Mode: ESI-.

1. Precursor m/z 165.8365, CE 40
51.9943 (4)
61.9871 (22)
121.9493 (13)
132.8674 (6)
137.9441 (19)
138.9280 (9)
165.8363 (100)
Likely inorganic or metal-containing ion. tR 3.4 min.

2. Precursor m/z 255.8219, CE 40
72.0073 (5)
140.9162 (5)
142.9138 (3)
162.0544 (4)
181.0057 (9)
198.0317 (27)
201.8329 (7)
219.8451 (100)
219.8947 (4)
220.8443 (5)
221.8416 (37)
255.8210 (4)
Likely inorganic or metal-containing ion. The spectrum may be mixed. tR 3.4 min.

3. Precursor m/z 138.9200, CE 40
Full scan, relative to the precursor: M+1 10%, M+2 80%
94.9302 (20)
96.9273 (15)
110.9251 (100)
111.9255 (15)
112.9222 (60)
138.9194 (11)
Likely inorganic or metal-containing ion. tR 3.4 min.

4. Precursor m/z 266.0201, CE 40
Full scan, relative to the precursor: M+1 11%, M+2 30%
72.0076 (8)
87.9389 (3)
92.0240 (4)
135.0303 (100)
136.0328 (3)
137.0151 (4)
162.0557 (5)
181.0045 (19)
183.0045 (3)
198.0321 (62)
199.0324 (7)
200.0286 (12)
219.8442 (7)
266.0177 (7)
Ion formula C10H10ClNNaO4-; adduct and structure open. This ion alone may not settle the call. tR 3.4 min.

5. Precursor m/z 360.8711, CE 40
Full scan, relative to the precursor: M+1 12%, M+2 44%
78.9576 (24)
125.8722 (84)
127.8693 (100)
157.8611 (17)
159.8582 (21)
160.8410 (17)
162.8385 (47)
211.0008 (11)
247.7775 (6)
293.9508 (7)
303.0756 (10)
Likely inorganic or metal-containing ion. tR 3.4 min.

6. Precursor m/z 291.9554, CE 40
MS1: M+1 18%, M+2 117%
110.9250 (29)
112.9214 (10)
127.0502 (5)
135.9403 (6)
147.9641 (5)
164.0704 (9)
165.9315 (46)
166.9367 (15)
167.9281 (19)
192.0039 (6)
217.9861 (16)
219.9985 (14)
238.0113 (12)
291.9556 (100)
Likely inorganic or metal-containing ion. tR 3.4 min.

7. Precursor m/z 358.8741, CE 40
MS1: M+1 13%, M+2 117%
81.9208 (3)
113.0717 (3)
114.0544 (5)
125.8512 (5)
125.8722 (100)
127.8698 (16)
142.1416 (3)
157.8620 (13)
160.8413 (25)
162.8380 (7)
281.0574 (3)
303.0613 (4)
Likely inorganic or metal-containing ion. tR 3.4 min.

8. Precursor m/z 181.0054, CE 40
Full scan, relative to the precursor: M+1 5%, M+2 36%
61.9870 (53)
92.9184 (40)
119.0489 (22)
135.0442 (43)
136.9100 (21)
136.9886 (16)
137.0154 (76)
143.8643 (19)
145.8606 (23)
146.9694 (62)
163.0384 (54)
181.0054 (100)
Tentative composition C9H6ClO2-. Possibly formed in the source. Some main peaks are unassigned, so the spectrum may be mixed. tR 3.4 min.

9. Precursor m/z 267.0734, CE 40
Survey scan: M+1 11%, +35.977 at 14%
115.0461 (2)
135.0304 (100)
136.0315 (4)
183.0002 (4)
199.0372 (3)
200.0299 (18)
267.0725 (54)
Likely Inosine, O=c1nc[nH]c2c1ncn2C1OC(CO)C(O)C1O (C10H12N4O5, [M-H]-). tR 3.4 min.
Chance of each structure for C10H12N4O5 [M-H]-: Inosine, O=c1nc[nH]c2c1ncn2C1OC(CO)C(O)C1O: 74%; Allopurinol riboside, OCC1OC(n2ncc3c(O)ncnc32)C(O)C1O: 6%; 2-(hydroxymethyl)-5-(7H-purin-6-yloxy)oxolane-3,4-diol, OCC1OC(Oc2ncnc3nc[nH]c23)C(O)C1O: 4%; 2-(hydroxymethyl)-5-(2-hydroxypurin-9-yl)oxolane-3,4-diol, O=c1nc2c(c[nH]1)ncn2C1OC(CO)C(O)C1O: 3%; not listed: 13%
Assigned peaks: 135.0304 C5H3N4O- (*n1cnc2c(=O)nc[nH]c21); 200.0299 C6H6N3O5-; 267.0725 C10H11N4O5- precursor

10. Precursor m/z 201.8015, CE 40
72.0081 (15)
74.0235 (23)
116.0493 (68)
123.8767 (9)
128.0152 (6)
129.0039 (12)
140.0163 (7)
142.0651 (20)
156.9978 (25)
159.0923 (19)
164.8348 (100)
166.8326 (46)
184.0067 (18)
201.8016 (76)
Formula: undetermined. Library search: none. tR 3.4 min.

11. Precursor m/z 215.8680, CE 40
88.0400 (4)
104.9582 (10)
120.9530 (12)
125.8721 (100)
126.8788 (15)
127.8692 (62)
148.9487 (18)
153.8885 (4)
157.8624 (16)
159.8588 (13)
Likely inorganic or metal-containing ion. tR 3.4 min.

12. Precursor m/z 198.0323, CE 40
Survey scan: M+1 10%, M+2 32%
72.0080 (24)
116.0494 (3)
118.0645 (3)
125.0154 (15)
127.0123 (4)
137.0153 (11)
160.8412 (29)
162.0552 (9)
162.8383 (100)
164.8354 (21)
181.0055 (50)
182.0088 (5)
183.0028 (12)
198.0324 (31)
Tentative composition C9H9ClNO2-. This ion alone may not settle the call. tR 3.4 min.

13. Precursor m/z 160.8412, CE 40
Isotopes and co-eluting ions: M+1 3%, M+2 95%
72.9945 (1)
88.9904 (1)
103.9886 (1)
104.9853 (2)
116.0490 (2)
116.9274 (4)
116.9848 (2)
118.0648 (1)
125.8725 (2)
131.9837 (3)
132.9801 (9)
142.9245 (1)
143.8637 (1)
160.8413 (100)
Likely inorganic or metal-containing ion. tR 3.4 min.

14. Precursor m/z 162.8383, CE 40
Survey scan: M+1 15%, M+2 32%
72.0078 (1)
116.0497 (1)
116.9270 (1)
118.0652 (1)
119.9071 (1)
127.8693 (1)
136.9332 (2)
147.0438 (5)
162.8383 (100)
Likely inorganic or metal-containing ion. tR 3.4 min.

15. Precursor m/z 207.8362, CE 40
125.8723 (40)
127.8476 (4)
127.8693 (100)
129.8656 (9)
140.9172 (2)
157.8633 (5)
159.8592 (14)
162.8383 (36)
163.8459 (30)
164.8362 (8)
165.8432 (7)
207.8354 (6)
Likely inorganic or metal-containing ion. tR 3.4 min.

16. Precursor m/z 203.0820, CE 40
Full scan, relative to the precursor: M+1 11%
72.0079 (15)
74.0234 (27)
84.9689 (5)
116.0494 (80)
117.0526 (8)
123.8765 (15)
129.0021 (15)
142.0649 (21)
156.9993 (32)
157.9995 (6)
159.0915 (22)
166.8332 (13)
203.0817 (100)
Likely Tryptophan, NC(Cc1c[nH]c2ccccc12)C(=O)O (C11H12N2O2, [M-H]-). This scan alone may not settle the call. tR 3.4 min.
Chance of each structure for C11H12N2O2 [M-H]-: Tryptophan, NC(Cc1c[nH]c2ccccc12)C(=O)O: 77%; not listed: 23%
Assigned peaks: 72.0079 C2H2NO2-; 74.0234 C2H4NO2- glycinate; 116.0494 C8H6N- (*c1c[nH]c2ccccc12); 142.0649 C10H8N-; 159.0915 C10H11N2-; 203.0817 C11H11N2O2- precursor

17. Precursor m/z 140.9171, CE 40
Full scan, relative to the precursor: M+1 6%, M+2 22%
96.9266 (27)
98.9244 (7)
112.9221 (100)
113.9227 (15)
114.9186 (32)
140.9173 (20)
Likely inorganic or metal-containing ion. tR 3.4 min.

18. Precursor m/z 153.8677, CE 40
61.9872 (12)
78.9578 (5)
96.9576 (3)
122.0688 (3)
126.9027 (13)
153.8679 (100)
Likely inorganic or metal-containing ion. tR 3.4 min.

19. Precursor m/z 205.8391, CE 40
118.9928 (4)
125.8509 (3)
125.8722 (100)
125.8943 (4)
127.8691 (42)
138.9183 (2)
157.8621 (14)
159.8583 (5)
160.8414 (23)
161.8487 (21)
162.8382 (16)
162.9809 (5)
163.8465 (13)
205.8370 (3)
Likely inorganic or metal-containing ion. tR 3.4 min.

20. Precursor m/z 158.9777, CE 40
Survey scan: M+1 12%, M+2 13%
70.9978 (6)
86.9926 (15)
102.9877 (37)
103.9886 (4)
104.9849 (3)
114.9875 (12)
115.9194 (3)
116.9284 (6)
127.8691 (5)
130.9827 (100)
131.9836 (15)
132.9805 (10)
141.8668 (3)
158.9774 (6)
Losses from the precursor: CO to 130.9827, CO2 to 114.9875. Formula: undetermined. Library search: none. tR 3.4 min.

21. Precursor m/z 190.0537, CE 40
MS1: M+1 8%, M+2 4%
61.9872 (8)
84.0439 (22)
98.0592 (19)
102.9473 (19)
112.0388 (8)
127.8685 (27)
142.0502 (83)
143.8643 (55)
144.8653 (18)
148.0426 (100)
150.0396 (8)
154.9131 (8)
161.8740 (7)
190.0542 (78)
Likely N-acetyl-dl-methionine, CSCCC(NC(C)=O)C(=O)O (C7H13NO3S, [M-H]-). tR 3.4 min.
Chance of each structure for C7H13NO3S [M-H]-: N-acetyl-dl-methionine, CSCCC(NC(C)=O)C(=O)O: 85%; not listed: 15%
Assigned peaks: 112.0388 C5H6NO2-; 142.0502 C6H8NO3-; 148.0426 C5H10NO2S-; 190.0542 C7H12NO3S- precursor

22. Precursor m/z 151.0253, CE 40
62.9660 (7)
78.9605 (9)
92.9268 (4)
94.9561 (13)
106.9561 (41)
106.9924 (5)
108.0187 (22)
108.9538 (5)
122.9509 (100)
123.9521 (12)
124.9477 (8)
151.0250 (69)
Likely inorganic or metal-containing ion. The spectrum may be mixed. tR 3.4 min.

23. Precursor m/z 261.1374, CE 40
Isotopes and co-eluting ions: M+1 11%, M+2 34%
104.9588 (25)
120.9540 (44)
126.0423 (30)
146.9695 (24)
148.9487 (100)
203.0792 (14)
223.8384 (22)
Likely inorganic or metal-containing ion. tR 3.4 min.

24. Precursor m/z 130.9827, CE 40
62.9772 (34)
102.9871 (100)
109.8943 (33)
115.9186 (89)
Likely inorganic or metal-containing ion. The spectrum may be mixed. tR 3.4 min.

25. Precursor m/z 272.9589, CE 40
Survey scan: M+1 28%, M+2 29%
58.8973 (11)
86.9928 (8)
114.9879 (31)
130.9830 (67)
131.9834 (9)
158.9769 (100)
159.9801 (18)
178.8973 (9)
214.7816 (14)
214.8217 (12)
Likely inorganic or metal-containing ion. tR 3.4 min.

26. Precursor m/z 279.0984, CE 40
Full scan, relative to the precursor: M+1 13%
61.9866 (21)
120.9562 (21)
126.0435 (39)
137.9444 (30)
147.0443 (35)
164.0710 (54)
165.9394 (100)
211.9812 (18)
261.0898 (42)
Ion formula C13H15N2O5-; adduct and structure open. Some main peaks are unassigned, so the spectrum may be mixed. tR 3.4 min.

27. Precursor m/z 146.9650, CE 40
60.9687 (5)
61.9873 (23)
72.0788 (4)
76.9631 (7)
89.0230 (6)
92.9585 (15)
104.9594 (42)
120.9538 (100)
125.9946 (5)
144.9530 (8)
Likely inorganic or metal-containing ion. tR 3.4 min.

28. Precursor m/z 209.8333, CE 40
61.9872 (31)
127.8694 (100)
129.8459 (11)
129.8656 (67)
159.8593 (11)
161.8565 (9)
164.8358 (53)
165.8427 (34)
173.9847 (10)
Likely inorganic or metal-containing ion. tR 3.4 min.

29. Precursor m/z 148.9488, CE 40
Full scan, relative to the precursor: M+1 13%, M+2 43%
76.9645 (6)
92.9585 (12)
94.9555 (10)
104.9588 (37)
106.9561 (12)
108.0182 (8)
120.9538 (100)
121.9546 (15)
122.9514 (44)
Likely inorganic or metal-containing ion. tR 3.4 min.

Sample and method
Organism: Homo sapiens
Acquired on: Thermo Q Exactive HF-X Orbitrap
Sample metadata: genotype: ESRP1 knockdown (shRNA); strain: SNU-668 Erastin-resistant; method: negative ion mode; material: gastric cancer cells; treatment: Knockout; sample source: siESRP1_4
Project: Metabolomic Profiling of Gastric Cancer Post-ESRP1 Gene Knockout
